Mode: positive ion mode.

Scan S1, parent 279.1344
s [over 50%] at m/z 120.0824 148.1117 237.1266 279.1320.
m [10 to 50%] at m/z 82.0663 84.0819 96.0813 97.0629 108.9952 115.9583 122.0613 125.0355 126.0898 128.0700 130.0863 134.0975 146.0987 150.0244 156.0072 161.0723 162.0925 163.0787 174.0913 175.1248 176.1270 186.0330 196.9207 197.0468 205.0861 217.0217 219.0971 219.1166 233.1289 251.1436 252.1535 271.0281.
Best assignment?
Fragments with one fitting formula: 134.0975 C9H12N+, 125.0355 C5H5N2O2+, 122.0613 C7H8NO+, 96.0813 C6H10N+, 84.0819 C5H10N+, 82.0663 C5H8N+. Possible markers: 84.0819 (lysine or pipecolate immonium). Formula: undetermined. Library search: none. tR 3.8 min.

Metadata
Organism or sample type: Mus musculus
MS platform: maXis 4G
Preparation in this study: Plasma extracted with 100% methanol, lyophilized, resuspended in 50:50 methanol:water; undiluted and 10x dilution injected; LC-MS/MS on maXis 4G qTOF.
Extract: methanol
Setting: germ-free
Dose: undiluted
Material: peripheral blood plasma
Study: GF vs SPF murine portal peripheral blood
